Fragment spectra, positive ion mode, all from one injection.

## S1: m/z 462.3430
86.0958 | 3%
104.1068 | 100% (C5H14NO+)
132.1020 | 20% (C6H14NO2+)
462.3427 | 48% (C24H48NO7+ (precursor))
Interpretation: [M+H]+ of C24H47NO7; a weak lead is LDGCC 14:0, CCCCCCCCCCCCCC(=O)OCC(O)COC(OCC[N+](C)(C)C)C(=O)[O-] or something close to it. Estimated probability 0.63. It comes off at 12.1 min.
Chance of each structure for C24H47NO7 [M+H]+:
0.63 LDGCC 14:0, CCCCCCCCCCCCCC(=O)OCC(O)COC(OCC[N+](C)(C)C)C(=O)[O-]
0.37 other

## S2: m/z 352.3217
67.0542 | 11% (C5H7+)
81.0694 | 48% (C6H9+)
83.0854 | 16% (C6H11+)
95.0854 | 67% (C7H11+)
109.1013 | 28% (C8H13+)
123.1175 | 14% (C9H15+)
151.1473 | 5% (C11H19+)
195.1733 | 6% (C13H23O+)
335.2950 | 100% (C22H39O2+ (NH3 lost))
352.3213 | 57% (C22H42NO2+ (precursor))
Interpretation: Tentatively the lipid FA 22:3 (C22H38O2, [M+NH4]+). Estimated probability 0.52. It comes off at 15.3 min.

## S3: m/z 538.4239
86.0962 | 19% (C5H12N+)
104.1067 | 100% (C5H14NO+)
124.9998 | 19% (C2H6O4P+)
184.0734 | 46% (C5H15NO4P+)
538.4221 | 53% (C28H61NO6P+ (precursor))
Interpretation: C28H61NO6P+; most likely C28H60NO6P as [M+H]+. No structure assigned. Estimated probability 0.88. It comes off at 15.7 min.

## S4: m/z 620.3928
104.1069 | 100% (C5H14NO+)
132.1020 | 32% (C6H14NO2+)
393.9715 | 7%
540.0063 | 15%
620.3915 | 56% (C31H59NO9P+ (precursor))
Interpretation: Ion formula probably C31H59NO9P+. Estimated probability 0.74. It comes off at 16.0 min.

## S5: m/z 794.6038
86.0954 | 4%
184.0739 | 100% (C5H15NO4P+)
262.2539 | 11% (C18H32N+)
534.4880 | 10% (C34H64NO3+)
794.6026 | 20% (C46H85NO7P+ (precursor))
Interpretation: Ion formula probably C46H85NO7P+. Estimated probability 0.64. It comes off at 17.6 min.

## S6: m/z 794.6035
86.0964 | 4% (C5H12N+)
184.0734 | 100% (C5H15NO4P+)
792.5898 | 11%
794.6047 | 11% (C46H85NO7P+ (precursor))
Interpretation: C46H85NO7P+; most likely C46H84NO7P as [M+H]+. No structure assigned. Estimated probability 0.78. It comes off at 18.3 min.

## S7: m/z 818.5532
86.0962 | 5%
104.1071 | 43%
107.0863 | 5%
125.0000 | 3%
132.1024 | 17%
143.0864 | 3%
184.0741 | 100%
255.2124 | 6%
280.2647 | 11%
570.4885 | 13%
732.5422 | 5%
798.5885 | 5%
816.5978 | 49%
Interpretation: Fragments with one fitting formula: 132.1024 C6H14NO2+, 104.1071 C5H14NO+, 86.0962 C5H12N+. Possible markers: 104.1071 (choline). No confident formula. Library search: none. It comes off at 19.3 min.

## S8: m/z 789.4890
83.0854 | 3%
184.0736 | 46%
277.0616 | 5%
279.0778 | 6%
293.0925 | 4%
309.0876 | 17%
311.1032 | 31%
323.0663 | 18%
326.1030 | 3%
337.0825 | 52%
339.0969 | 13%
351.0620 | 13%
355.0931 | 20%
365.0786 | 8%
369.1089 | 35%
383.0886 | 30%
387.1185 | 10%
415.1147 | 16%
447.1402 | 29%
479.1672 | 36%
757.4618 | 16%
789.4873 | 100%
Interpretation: Losses from the precursor: CH4O to 757.4618. Fragments with one fitting formula: 83.0854 C6H11+. No confident formula. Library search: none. It comes off at 19.8 min.

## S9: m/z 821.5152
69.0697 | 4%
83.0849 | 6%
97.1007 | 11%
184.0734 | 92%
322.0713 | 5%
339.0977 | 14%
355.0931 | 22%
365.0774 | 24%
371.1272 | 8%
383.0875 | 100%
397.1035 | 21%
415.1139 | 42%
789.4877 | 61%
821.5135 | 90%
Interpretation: Losses from the precursor: CH4O to 789.4877. Fragments with one fitting formula: 97.1007 C7H13+, 83.0849 C6H11+. No confident formula. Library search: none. It comes off at 20.2 min.

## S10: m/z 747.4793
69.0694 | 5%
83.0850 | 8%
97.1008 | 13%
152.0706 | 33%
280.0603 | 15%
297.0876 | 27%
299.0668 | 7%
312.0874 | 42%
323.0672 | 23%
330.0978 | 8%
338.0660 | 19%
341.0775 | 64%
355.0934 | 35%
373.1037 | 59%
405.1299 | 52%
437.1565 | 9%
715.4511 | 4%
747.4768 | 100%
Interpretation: Fragments with one fitting formula: 152.0706 C8H10NO2+, 97.1008 C7H13+, 83.0850 C6H11+, 69.0694 C5H9+. Candidate ion formulas, none certain: C41H67N2O10+ 0.23. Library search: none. It comes off at 20.3 min.

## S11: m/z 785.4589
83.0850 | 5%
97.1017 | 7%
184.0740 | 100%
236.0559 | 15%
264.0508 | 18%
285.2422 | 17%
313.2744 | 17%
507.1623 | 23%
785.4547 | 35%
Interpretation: Fragments with one fitting formula: 97.1017 C7H13+, 83.0850 C6H11+. No confident formula. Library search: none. It comes off at 20.4 min.

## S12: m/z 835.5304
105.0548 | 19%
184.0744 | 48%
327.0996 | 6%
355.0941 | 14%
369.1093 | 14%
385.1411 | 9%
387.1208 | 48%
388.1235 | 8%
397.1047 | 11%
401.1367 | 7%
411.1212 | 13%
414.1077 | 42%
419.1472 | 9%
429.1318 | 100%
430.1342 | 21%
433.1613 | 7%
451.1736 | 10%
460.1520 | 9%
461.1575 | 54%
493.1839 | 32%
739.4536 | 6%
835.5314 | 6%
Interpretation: Fragments with one fitting formula: 105.0548 C4H9O3+. No confident formula. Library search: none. It comes off at 20.6 min.

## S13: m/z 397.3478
69.0694 | 3% (C5H9+)
81.0697 | 14% (C6H9+)
83.0850 | 5% (C6H11+)
95.0854 | 17% (C7H11+)
97.0650 | 9% (C6H9O+)
107.0855 | 9% (C8H11+)
109.1015 | 10% (C8H13+)
121.1011 | 6% (C9H13+)
135.1171 | 11% (C10H15+)
149.0967 | 7% (C10H13O+)
161.0968 | 15% (C11H13O+)
175.1126 | 12%
397.3468 | 100% (C28H45O+ (precursor))
Interpretation: C28H45O+; most likely C28H44O as [M+H]+. No structure assigned. Class: Steroids and steroid derivatives. Estimated probability 0.78. It comes off at 21.1 min.
Chance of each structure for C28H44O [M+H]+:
0.08 CC1=CC2=CC(=O)CCC2(C)C2CCC3(C)C(C(C)CCCC(C)C)CCC3C12
0.06 CC(C)C(C)CCC(C)C1CCC2C3C=CC4=CC(=O)CCC4(C)C3CCC12C (in silico)
0.05 CCC(C)CCCC(C)C1CCC2C3C=CC4=CC(=O)CCC4(C)C3CCC12C
0.81 other

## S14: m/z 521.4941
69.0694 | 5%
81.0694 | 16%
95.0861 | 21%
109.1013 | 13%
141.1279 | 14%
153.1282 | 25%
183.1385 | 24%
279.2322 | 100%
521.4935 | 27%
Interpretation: Candidate ion formulas, none certain: C34H65O3+ 0.89. Assuming C34H65O3+: main product ions: 279.2322 C18H31O2+, 183.1385 C11H19O2+, 153.1282 C10H17O+, 141.1279 C9H17O+, 109.1013 C8H13+, 95.0861 C7H11+, 81.0694 C6H9+, 69.0694 C5H9+. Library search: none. It comes off at 21.7 min.

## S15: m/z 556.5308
67.0533 | 3% (C5H7+)
95.0853 | 19% (C7H11+)
109.1012 | 11% (C8H13+)
123.1158 | 3% (C9H15+)
266.2847 | 62% (C18H36N+)
284.2958 | 68% (C18H38NO+)
538.5197 | 60% (C34H68NO3+ (H2O lost))
556.5288 | 100% (C34H70NO4+ (precursor))
Interpretation: Likely the lipid Cer 34:0;O3 (C34H69NO4, [M+H]+). Estimated probability 0.86. It comes off at 22.1 min.

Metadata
Sample origin: Montastraea cavernosa
Instrument: impact II
Preparation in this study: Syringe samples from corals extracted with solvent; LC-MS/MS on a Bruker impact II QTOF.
Run details: material: coral syringe sample; health: apparently healthy
Data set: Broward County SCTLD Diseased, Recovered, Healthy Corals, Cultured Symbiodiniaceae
